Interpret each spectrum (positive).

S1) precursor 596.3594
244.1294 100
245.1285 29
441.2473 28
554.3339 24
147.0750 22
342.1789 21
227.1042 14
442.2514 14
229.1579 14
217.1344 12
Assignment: Low-mass fragments fit 147.0750 C5H11N2O3+. Formula: undetermined. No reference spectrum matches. Observed at 5.2 min.

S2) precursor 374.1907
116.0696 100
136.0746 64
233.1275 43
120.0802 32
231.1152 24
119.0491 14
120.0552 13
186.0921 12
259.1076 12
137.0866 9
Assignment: Low-mass fragments fit 120.0802 C8H10N+, 116.0696 C5H10NO2+. Formula: undetermined. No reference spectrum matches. Observed at 5.3 min.

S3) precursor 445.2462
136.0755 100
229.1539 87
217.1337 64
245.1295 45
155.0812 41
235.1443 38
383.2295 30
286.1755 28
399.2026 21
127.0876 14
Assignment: Mass differences fit C2H6O to 399.2026. Formula: undetermined. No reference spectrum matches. Observed at 4.9 min.

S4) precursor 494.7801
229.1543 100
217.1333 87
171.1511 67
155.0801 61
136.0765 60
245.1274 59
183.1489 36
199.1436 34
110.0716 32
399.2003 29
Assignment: Formula: undetermined. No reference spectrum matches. Observed at 5.1 min.

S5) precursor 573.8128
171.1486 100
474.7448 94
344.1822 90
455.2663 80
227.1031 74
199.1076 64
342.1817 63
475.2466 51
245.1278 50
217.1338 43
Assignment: Formula: undetermined. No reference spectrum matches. Observed at 5.0 min.

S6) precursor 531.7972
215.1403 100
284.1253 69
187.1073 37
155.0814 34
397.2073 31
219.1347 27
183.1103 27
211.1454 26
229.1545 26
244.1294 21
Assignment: Formula: undetermined. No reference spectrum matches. Observed at 4.9 min.

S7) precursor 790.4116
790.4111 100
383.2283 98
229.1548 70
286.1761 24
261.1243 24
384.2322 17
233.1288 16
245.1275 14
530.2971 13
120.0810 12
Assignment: [M+H]+ of C41H55N7O9; probably CCC(C)C(NC(=O)C1CCCN1C(=O)CNC(=O)C1CCCN1C(=O)C(Cc1ccccc1)NC(=O)C1CCCN1C(=O)C(N)Cc1ccc(O)cc1)C(=O)O or a near isomer. Observed at 4.8 min.
Chance of each structure for C41H55N7O9 [M+H]+: CCC(C)C(NC(=O)C1CCCN1C(=O)CNC(=O)C1CCCN1C(=O)C(Cc1ccccc1)NC(=O)C1CCCN1C(=O)C(N)Cc1ccc(O)cc1)C(=O)O, p=70%; something else, p=30%

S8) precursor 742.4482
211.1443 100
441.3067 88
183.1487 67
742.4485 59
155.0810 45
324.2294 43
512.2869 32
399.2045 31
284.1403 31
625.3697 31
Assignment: [M+H]+ of C38H59N7O8; a weak lead is CCC(C)C(NC(=O)C(NC(=O)C1CCCN1C(=O)C(Cc1ccccc1)NC(=O)C1CCCN1C(=O)CN)C(C)CC)C(=O)NC(C(=O)O)C(C)C or something close to it. Class: Polypeptides. Observed at 5.2 min.
Chance of each structure for C38H59N7O8 [M+H]+: CCC(C)C(NC(=O)C(NC(=O)C1CCCN1C(=O)C(Cc1ccccc1)NC(=O)C1CCCN1C(=O)CN)C(C)CC)C(=O)NC(C(=O)O)C(C)C, p=42%; CCC(C)C(NC(=O)C1CCCN1C(=O)C(Cc1ccccc1)NC(=O)C1CCCN1C(=O)CN)C(=O)NC(CC(C)C)C(=O)NC(C(=O)O)C(C)C, p=12%; something else, p=46%

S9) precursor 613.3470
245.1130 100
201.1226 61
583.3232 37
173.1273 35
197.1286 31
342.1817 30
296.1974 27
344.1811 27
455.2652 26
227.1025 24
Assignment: Tentative composition C29H49N4O10+. Observed at 5.1 min.

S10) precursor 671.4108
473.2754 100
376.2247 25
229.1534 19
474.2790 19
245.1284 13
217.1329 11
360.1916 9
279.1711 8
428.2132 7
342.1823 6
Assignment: [M+H]+ of C35H54N6O7; a weak lead is CC(C)CC(NC(=O)C(Cc1ccccc1)NC(=O)C1CCCN1C(=O)C1CCCN1C(=O)C(NC(=O)C(N)C(C)C)C(C)C)C(=O)O or something close to it. Observed at 4.9 min.
Chance of each structure for C35H54N6O7 [M+H]+: CC(C)CC(NC(=O)C(Cc1ccccc1)NC(=O)C1CCCN1C(=O)C1CCCN1C(=O)C(NC(=O)C(N)C(C)C)C(C)C)C(=O)O, p=55%; CCC(C)C(NC(=O)C(Cc1ccccc1)NC(=O)C1CCCN1C(=O)C1CCCN1C(=O)C(NC(=O)C(N)C(C)C)C(C)C)C(=O)O (in silico), p=5%; something else, p=40%

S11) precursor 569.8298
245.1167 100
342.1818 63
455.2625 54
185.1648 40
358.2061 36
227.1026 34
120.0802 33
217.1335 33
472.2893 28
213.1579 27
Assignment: Low-mass fragments fit 120.0802 C8H10N+. Formula: undetermined. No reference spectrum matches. Observed at 5.2 min.

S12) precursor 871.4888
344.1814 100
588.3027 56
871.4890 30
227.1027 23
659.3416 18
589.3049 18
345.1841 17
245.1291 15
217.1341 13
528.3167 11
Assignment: Likely formula C43H66N8O11 ([M+H]+, ion C43H67N8O11+). Observed at 4.8 min.

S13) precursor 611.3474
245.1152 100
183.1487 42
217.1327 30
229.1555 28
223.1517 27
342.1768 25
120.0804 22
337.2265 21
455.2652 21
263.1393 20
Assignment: Low-mass fragments fit 120.0804 C8H10N+. Formula: undetermined. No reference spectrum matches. Observed at 5.2 min.

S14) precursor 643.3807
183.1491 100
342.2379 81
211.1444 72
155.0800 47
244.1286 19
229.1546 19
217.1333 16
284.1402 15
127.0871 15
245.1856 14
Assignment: [M+H]+ of C33H50N6O7; a weak lead is CCC(C)C(NC(=O)C1CCCN1C(=O)C(Cc1ccccc1)NC(=O)C1CCCN1C(=O)CN)C(=O)NC(CC(C)C)C(=O)O or something close to it. Observed at 5.0 min.
Chance of each structure for C33H50N6O7 [M+H]+: CCC(C)C(NC(=O)C(NC(=O)C1CCCN1C(=O)C(Cc1ccccc1)NC(=O)C1CCCN1C(=O)CN)C(C)CC)C(=O)O, p=9%; CCC(C)C(NC(=O)C1CCCN1C(=O)C(Cc1ccccc1)NC(=O)C1CCCN1C(=O)CN)C(=O)NC(CC(C)C)C(=O)O, p=3%; something else, p=88%

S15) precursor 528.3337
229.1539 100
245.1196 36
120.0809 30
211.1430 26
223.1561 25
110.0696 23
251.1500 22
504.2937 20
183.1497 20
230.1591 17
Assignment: Low-mass fragments fit 120.0809 C8H10N+. Formula: undetermined. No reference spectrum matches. Observed at 5.2 min.

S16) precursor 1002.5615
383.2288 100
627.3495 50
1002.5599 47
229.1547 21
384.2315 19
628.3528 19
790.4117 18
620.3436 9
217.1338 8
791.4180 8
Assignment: Likely formula C52H75N9O11 ([M+H]+, ion C52H76N9O11+). Observed at 5.3 min.

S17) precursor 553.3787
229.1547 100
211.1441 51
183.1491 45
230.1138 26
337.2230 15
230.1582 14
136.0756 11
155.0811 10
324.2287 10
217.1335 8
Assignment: Likely formula C28H49N5O6 ([M+H]+, ion C28H50N5O6+). The selected precursor is its M+1 isotope peak. Observed at 4.8 min.

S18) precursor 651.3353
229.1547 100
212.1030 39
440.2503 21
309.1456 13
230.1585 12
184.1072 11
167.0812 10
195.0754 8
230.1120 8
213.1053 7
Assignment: Likely formula C30H46N6O10 ([M+H]+, ion C30H47N6O10+). A better scan would help confirm this. Observed at 4.8 min.

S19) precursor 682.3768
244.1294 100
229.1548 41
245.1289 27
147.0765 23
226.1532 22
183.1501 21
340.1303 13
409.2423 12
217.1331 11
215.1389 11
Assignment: Tentative composition C31H52N7O10+. Observed at 5.2 min.

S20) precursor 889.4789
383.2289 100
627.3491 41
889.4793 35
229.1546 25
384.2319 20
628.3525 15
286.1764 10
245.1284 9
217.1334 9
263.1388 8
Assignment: [M+H]+ of C46H64N8O10; a weak lead is CCC(C)C(NC(=O)C1CCCN1C(=O)CNC(=O)C1CCCN1C(=O)C(Cc1ccccc1)NC(=O)C1CCCN1C(=O)C(Cc1ccc(O)cc1)NC(=O)C(N)C(C)C)C(=O)O or something close to it. Class: Carboxylic acids and derivatives. Observed at 4.9 min.
Chance of each structure for C46H64N8O10 [M+H]+: CCC(C)C(NC(=O)C1CCCN1C(=O)CNC(=O)C1CCCN1C(=O)C(Cc1ccccc1)NC(=O)C1CCCN1C(=O)C(Cc1ccc(O)cc1)NC(=O)C(N)C(C)C)C(=O)O, p=38%; something else, p=62%

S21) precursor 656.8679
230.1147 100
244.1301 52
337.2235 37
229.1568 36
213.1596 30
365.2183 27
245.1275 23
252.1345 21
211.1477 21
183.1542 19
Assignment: Formula: undetermined. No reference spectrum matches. Observed at 5.1 min.

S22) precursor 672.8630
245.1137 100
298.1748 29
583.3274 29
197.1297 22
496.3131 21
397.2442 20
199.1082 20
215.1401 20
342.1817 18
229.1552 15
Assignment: Formula: undetermined. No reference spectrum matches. Observed at 5.1 min.

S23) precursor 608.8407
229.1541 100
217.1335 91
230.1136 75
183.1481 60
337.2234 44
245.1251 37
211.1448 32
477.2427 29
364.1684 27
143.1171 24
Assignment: Formula: undetermined. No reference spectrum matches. Observed at 4.9 min.

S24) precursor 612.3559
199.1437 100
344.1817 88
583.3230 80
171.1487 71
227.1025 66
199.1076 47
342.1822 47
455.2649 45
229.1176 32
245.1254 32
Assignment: Formula: undetermined. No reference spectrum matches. Observed at 5.3 min.

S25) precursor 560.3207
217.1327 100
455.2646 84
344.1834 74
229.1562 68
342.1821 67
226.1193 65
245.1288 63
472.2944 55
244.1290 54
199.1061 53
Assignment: Formula: undetermined. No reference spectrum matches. Observed at 4.9 min.

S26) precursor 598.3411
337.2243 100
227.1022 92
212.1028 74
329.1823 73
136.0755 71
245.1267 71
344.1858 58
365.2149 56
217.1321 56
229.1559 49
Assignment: Formula: undetermined. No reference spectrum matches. Observed at 5.1 min.

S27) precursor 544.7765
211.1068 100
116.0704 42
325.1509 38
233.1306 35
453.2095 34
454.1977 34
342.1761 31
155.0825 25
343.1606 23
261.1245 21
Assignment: Low-mass fragments fit 116.0704 C5H10NO2+. Formula: undetermined. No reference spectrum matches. Observed at 5.2 min.

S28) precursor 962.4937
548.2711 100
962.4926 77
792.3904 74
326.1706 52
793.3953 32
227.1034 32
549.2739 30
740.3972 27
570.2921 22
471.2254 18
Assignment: Likely formula C48H67N9O12 ([M+H]+, ion C48H68N9O12+). Class: Carboxylic acids and derivatives. Observed at 5.0 min.
Chance of each structure for C48H67N9O12 [M+H]+: CC(NC(=O)C(N)C(C)C)C(=O)N1CCCC1C(=O)NC(Cc1ccccc1)C(=O)N1CCCC1C(=O)NC(CCC(=O)O)C(=O)NC(C(=O)NC(Cc1ccccc1)C(=O)NCC(=O)O)C(C)C (in silico), p=14%; something else, p=86%

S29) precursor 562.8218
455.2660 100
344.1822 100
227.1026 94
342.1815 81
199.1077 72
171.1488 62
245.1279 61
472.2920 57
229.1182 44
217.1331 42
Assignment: Formula: undetermined. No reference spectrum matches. Observed at 4.9 min.

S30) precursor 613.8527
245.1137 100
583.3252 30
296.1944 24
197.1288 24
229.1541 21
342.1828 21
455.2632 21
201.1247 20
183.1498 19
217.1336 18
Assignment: Formula: undetermined. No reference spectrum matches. Observed at 5.2 min.

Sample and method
Organism or sample type: Staphylococcus aureus
MS platform: impact
Strain: TCH1516
Method: positive polarity, MS2
Time: 1.5 h
Medium: CA-MHB
Dataset: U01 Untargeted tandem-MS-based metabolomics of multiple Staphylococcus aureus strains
